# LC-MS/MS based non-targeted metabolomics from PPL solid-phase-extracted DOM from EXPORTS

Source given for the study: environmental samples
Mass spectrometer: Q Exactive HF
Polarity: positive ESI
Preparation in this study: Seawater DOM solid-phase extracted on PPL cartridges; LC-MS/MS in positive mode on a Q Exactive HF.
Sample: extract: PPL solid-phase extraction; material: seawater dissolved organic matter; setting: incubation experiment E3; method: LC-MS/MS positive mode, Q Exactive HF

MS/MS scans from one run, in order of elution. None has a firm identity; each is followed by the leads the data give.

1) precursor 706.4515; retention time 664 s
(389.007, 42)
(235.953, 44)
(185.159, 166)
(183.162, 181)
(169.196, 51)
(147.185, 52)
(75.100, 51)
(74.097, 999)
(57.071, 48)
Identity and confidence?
Small ions: 169.196 C12H25+, 74.097 C4H12N+. Ranked ion formulas (unconfirmed): C32H69NO13P+ 0.08. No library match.

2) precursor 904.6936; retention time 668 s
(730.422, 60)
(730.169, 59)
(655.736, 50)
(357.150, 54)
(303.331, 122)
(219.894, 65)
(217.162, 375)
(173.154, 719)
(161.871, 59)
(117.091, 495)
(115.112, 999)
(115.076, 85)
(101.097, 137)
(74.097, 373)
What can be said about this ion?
Tentative composition C46H98NO15+.
Annotated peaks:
101.097: C6H13O+
115.076: C6H11O2+
115.112: C7H15O+
117.091: C6H13O2+
173.154: C10H21O2+

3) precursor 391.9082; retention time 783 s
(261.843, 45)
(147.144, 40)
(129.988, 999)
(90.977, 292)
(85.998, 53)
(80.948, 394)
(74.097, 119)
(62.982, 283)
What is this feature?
Likely inorganic or metal-containing ion.

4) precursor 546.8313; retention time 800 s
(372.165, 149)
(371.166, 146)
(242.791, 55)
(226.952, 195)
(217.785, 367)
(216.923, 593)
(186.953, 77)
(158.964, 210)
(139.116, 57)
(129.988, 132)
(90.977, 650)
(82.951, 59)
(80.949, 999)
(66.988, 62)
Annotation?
Likely inorganic or metal-containing ion.

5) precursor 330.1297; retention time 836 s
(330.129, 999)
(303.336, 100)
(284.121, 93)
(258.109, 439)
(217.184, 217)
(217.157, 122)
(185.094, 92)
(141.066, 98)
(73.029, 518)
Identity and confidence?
Tentative composition C13H20N3O7+.
Annotated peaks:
73.029: C3H5O2+
141.066: C6H9N2O2+
185.094: C8H13N2O3+
258.109: C10H16N3O5+ (C3H4O2 lost)
330.129: C13H20N3O7+ precursor

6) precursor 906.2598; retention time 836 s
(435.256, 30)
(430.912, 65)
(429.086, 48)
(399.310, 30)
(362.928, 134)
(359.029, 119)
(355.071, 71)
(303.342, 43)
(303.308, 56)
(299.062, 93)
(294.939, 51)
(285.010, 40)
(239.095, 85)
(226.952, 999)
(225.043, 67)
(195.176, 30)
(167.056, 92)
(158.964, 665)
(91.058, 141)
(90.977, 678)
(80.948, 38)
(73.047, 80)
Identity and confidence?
Likely siloxane background ion. A better scan would help confirm this.
